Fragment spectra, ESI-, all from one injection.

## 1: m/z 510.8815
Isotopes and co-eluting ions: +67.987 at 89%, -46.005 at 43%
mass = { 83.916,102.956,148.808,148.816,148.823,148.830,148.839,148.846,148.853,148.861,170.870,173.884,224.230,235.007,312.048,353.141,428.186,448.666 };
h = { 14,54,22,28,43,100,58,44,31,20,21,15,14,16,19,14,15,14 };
Likely inorganic or metal-containing ion. Estimated probability 0.80. Elutes at 3 s. CE 30.

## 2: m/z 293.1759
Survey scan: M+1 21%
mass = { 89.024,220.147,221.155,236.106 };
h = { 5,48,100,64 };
Formula candidates: C17H25O4- (89% of fragment height). If C17H25O4-: main product ions: 221.155 C14H21O2-, 89.024 C3H5O3-. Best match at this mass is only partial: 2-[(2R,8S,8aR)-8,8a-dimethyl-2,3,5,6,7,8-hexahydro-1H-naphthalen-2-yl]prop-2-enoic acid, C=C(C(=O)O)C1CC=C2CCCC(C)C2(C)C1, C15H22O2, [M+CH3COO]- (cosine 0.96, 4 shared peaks). Elutes at 2 s. CE 30.

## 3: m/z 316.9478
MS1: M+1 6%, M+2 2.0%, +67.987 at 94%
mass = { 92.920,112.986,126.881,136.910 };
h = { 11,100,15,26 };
Likely inorganic or metal-containing ion. Estimated probability 0.80. Elutes at 1 s. CE 30.

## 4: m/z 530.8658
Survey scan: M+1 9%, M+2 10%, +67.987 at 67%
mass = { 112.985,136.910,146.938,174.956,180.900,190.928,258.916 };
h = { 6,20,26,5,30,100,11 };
Likely inorganic or metal-containing ion. Estimated probability 0.80. Elutes at 3 s. CE 30.

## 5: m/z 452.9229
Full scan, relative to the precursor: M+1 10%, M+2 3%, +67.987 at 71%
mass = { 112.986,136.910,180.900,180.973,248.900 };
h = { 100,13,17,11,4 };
Likely inorganic or metal-containing ion. Estimated probability 0.80. Elutes at 1 s. CE 30.

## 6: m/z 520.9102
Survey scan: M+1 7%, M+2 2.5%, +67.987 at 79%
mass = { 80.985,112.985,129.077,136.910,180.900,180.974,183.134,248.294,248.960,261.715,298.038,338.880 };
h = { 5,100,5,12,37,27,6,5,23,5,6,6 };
Likely inorganic or metal-containing ion. Estimated probability 0.80. Elutes at 2 s. CE 30.

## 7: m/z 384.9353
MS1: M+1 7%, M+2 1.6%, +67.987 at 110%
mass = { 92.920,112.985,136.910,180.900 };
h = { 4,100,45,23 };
Likely inorganic or metal-containing ion. Estimated probability 0.80. Elutes at 1 s. CE 30.

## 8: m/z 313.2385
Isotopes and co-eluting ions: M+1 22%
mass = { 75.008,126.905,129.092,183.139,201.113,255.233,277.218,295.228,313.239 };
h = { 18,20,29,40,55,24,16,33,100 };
Probably FA 18:1;O2, C18H34O4, as [M-H]-. Estimated probability 0.78. Elutes at 2 s. CE 30.
Assigned peaks: m/z 313.239 C18H33O4- precursor; m/z 295.228 C18H31O3- (loss of H2O); m/z 277.218 C18H29O2- (loss of 2 H2O); m/z 255.233 C16H31O2- (loss of C2H2O2); m/z 201.113 C10H17O4-; m/z 183.139 C11H19O2-; m/z 129.092 C7H13O2-; m/z 75.008 C2H3O3-

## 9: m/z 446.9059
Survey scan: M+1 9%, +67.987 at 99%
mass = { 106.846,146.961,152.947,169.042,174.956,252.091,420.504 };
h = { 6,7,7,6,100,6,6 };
Likely inorganic or metal-containing ion. Estimated probability 0.65. Elutes at 3 s. CE 30.

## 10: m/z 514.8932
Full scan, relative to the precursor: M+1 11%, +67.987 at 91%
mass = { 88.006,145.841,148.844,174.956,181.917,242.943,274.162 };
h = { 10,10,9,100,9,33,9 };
Likely inorganic or metal-containing ion. Estimated probability 0.65. Elutes at 2 s. CE 30.

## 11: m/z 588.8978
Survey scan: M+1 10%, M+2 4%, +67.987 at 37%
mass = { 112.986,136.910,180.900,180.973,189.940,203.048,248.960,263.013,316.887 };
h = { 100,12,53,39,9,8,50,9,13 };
Likely inorganic or metal-containing ion. Estimated probability 0.80. Elutes at 2 s. CE 30.

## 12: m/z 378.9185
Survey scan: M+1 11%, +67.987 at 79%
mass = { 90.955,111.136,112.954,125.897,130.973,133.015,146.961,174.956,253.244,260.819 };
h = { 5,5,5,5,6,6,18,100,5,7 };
Likely inorganic or metal-containing ion. A better scan would help confirm this. Estimated probability 0.78. Elutes at 2 s. CE 30.

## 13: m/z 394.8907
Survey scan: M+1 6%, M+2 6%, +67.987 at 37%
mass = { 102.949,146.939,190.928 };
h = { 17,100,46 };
Likely inorganic or metal-containing ion. Estimated probability 0.80. Elutes at 2 s. CE 30.

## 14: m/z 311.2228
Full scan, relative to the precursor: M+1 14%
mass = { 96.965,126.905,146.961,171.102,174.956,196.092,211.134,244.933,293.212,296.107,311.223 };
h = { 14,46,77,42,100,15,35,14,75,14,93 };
Ion formula probably C18H31O4-. Elutes at 2 s. CE 30.

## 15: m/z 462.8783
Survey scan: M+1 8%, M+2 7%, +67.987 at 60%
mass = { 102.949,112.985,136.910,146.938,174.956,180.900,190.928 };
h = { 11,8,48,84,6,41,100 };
Likely inorganic or metal-containing ion. Estimated probability 0.80. Elutes at 3 s. CE 30.

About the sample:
Species: Helicoverpa armigera
Instrument: Thermo Fusion Tribrid Orbitrap
Treatment: artificial diet (control)
Method: negative mode
Medium: artificial diet
Material: whole larvae
Time: late response (48 h)
Sample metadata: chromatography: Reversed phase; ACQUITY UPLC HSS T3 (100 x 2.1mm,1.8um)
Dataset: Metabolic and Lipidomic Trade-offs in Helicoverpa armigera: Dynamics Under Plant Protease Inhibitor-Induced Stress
